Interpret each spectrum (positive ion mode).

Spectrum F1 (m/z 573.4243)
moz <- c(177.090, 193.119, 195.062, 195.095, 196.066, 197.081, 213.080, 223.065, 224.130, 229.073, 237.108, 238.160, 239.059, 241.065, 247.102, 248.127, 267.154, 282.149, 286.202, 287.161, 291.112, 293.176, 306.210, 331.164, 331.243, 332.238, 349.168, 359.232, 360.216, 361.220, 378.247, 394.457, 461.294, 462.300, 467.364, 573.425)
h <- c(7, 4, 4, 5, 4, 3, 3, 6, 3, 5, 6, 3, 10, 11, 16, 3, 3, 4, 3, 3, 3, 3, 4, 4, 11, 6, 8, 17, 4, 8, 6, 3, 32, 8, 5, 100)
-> Ion formula probably C32H58N2NaO5+. This ion alone may not settle the call. RT = 9.4 min

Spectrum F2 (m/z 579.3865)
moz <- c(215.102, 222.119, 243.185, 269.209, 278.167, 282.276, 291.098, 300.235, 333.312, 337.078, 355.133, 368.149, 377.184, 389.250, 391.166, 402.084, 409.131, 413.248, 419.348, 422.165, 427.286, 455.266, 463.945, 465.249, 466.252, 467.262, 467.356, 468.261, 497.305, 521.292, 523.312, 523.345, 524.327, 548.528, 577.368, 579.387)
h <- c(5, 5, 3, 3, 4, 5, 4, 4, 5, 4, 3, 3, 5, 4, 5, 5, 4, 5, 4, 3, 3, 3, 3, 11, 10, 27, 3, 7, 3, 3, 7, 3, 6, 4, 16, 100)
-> Ion formula probably C31H56NaO8+. RT = 9.4 min

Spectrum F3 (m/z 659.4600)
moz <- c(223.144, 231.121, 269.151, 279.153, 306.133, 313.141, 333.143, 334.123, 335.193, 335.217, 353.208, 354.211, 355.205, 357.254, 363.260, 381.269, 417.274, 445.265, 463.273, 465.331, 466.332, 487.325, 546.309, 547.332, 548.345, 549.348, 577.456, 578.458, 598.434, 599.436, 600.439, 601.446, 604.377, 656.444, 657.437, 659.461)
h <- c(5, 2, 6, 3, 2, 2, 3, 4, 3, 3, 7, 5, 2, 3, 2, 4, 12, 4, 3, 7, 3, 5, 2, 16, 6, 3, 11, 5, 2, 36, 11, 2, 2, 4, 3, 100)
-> Ion C36H64N2NaO7+, likely [M+Na]+ of C36H64N2O7; structure open. Class: Carboxylic acids and derivatives. This scan alone may not settle the call. Estimated probability 0.84. RT = 9.5 min.
Peak assignments: m/z 223.144 C12H19N2O2+ | m/z 231.121 C11H19O5+ | m/z 269.151 C16H22NaO2+ | m/z 306.133 C16H20NO5+ | m/z 313.141 C17H22NaO4+ | m/z 335.193 C16H28N2NaO4+ | m/z 335.217 C15H31N2O6+ | m/z 363.260 C19H36N2NaO3+ | m/z 445.265 C23H38N2NaO5+ | m/z 487.325 C27H46NNaO5+• | m/z 547.332 C28H48N2NaO7+ | m/z 599.436 C34H60N2NaO5+ | m/z 601.446 C35H62NaO6+ | m/z 659.461 C36H64N2NaO7+ (precursor)

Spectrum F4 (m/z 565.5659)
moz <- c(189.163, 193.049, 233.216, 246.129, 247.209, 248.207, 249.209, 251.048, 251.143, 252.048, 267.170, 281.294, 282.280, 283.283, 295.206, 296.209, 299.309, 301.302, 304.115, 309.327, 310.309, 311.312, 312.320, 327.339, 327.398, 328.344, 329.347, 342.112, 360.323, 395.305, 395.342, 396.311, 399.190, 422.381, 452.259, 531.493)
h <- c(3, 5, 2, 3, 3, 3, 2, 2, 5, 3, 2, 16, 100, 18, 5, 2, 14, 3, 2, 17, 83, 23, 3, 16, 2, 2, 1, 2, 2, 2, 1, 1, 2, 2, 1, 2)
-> Likely N-[2-(hexadecanoylamino)ethyl]octadecanamide, CCCCCCCCCCCCCCCCCC(=O)NCCNC(=O)CCCCCCCCCCCCCCC or a close isomer (C36H72N2O2, [M+H]+). Estimated probability 0.72. RT = 9.6 min.
Peak assignments: m/z 281.294 C18H37N2+ | m/z 282.280 C18H36NO+ | m/z 309.327 C20H41N2+ | m/z 310.309 C20H40NO+
Chance of each structure for C36H72N2O2 [M+H]+: N-[2-(hexadecanoylamino)ethyl]octadecanamide, CCCCCCCCCCCCCCCCCC(=O)NCCNC(=O)CCCCCCCCCCCCCCC 0.72 | something else 0.28

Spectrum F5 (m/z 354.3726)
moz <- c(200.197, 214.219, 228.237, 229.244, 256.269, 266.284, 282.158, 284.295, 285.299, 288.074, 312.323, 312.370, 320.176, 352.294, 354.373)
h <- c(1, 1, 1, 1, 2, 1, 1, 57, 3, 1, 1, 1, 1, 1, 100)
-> Likely amylamine-C18:0, CCCCCCCCCCCCCCCCCC(=O)NCCCCC or a close isomer (C23H47NO, [M+H]+). Estimated probability 0.81. RT = 9.6 min.
Peak assignments: m/z 284.295 C18H38NO+ | m/z 354.373 C23H48NO+ (precursor)
Chance of each structure for C23H47NO [M+H]+: CCCCCCCCCCCCCCCCCC(=O)NCC(C)CC (in silico) 0.12 | amylamine-C18:0, CCCCCCCCCCCCCCCCCC(=O)NCCCCC 0.07 | N-(3-methylbutyl)octadecanamide, CCCCCCCCCCCCCCCCCC(=O)NCCC(C)C 0.03 | something else 0.78

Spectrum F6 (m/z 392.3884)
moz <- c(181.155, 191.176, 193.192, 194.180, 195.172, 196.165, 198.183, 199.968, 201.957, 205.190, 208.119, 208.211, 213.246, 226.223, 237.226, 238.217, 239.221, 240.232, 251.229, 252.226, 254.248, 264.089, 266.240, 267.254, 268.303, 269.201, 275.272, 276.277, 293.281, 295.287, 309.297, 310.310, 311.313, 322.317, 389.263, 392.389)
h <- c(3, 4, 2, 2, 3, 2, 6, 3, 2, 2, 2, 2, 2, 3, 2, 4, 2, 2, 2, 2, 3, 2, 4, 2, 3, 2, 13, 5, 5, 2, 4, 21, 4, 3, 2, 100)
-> Ion formula probably C26H50NO+. RT = 9.7 min

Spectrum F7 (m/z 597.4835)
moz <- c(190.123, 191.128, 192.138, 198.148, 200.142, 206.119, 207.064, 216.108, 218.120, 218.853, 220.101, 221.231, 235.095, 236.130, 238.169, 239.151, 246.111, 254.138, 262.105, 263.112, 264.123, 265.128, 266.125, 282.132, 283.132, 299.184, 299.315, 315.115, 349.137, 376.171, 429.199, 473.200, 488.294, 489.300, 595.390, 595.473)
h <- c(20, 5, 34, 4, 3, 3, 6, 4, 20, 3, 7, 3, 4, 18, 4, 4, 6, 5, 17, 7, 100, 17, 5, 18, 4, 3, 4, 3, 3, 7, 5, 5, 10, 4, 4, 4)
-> Ion formula probably C34H65N2O6+. This ion alone may not settle the call. Estimated probability 0.67. RT = 9.8 min.
Peak assignments: m/z 190.123 C12H16NO+ | m/z 192.138 C12H18NO+ | m/z 236.130 C16H16N2+• | m/z 246.111 C14H16NO3+ | m/z 254.138 C13H20NO4+ | m/z 264.123 C14H18NO4+ | m/z 283.132 C18H19O3+

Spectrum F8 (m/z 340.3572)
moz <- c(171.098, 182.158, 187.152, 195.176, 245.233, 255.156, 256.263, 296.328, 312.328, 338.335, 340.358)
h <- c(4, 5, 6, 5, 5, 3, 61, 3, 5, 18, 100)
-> Ion formula probably C22H46NO+. Estimated probability 0.77. RT = 9.8 min.
Peak assignments: m/z 256.263 C16H34NO+ | m/z 340.358 C22H46NO+ (precursor)

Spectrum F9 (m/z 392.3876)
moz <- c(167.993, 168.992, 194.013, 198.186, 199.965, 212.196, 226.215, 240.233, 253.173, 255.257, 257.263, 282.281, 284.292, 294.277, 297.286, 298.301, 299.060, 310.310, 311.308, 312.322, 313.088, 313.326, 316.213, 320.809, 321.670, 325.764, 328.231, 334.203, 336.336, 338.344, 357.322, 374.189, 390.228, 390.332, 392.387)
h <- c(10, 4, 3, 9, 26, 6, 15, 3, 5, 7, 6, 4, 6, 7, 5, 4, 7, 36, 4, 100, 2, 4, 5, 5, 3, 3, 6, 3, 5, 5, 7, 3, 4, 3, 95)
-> Ion formula probably C26H50NO+. This scan alone may not settle the call. RT = 9.9 min

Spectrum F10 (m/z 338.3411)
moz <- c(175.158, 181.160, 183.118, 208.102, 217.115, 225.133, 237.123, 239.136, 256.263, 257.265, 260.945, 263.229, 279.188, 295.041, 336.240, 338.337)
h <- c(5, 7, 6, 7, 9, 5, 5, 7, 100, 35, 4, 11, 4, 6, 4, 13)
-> [M+H]+ of C22H43NO; a weak lead is N-cyclohexylhexadecanamide, CCCCCCCCCCCCCCCC(=O)NC1CCCCC1 or something close to it. This scan alone may not settle the call. Estimated probability 0.67. RT = 9.9 min.
Peak assignments: m/z 256.263 C16H34NO+
Chance of each structure for C22H43NO [M+H]+: N-cyclohexylhexadecanamide, CCCCCCCCCCCCCCCC(=O)NC1CCCCC1 0.67 | something else 0.33

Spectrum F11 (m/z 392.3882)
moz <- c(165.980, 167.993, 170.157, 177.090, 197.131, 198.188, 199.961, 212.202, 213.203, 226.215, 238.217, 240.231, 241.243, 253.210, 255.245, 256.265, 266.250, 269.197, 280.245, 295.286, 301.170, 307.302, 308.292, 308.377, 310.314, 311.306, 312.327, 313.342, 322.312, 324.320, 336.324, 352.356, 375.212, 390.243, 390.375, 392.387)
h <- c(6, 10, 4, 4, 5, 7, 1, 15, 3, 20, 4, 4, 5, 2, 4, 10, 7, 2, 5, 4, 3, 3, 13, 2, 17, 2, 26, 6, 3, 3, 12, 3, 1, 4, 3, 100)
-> Ion formula probably C26H50NO+. RT = 9.9 min

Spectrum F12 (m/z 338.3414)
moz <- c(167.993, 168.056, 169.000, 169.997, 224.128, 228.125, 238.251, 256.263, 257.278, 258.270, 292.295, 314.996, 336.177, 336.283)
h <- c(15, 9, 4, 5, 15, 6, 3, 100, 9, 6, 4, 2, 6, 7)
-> Likely N-cyclohexylhexadecanamide, CCCCCCCCCCCCCCCC(=O)NC1CCCCC1 or a close isomer (C22H43NO, [M+H]+). Class: Fatty Acyls. This scan alone may not settle the call. Estimated probability 0.70. RT = 9.9 min.
Peak assignments: m/z 256.263 C16H34NO+
Chance of each structure for C22H43NO [M+H]+: N-cyclohexylhexadecanamide, CCCCCCCCCCCCCCCC(=O)NC1CCCCC1 0.70 | something else 0.30

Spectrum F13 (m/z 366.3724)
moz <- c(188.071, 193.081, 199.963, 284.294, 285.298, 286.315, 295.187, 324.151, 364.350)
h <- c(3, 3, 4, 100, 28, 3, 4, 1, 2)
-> Likely N-cyclohexyloctadecanamide, CCCCCCCCCCCCCCCCCC(=O)NC1CCCCC1 or a close isomer (C24H47NO, [M+H]+). This scan alone may not settle the call. Estimated probability 0.73. RT = 10.0 min.
Peak assignments: m/z 284.294 C18H38NO+
Chance of each structure for C24H47NO [M+H]+: N-cyclohexyloctadecanamide, CCCCCCCCCCCCCCCCCC(=O)NC1CCCCC1 0.73 | something else 0.27

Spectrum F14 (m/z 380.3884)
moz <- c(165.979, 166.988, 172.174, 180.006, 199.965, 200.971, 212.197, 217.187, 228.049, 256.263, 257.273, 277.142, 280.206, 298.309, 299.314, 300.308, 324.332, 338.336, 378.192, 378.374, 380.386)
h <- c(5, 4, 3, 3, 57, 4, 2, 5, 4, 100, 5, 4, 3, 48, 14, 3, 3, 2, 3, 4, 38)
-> The ion is C25H50NO+. This scan alone may not settle the call. RT = 10.0 min

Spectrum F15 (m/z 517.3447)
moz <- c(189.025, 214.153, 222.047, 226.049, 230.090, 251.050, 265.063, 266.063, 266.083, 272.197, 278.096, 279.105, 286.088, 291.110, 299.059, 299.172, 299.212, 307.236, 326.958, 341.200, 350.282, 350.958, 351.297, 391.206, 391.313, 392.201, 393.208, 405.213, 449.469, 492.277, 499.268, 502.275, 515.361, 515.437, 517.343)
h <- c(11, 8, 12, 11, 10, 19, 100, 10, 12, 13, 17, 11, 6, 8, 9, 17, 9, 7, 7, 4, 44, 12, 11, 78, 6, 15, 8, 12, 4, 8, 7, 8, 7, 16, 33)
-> The ion is C31H50O4P+. This scan alone may not settle the call. RT = 10.0 min

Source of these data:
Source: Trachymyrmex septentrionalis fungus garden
Mass spectrometer: maXis
Extract: dichloromethane/methanol
Method: C18 reversed phase, ESI, maXis Q-TOF
Material: fungus garden
Dataset: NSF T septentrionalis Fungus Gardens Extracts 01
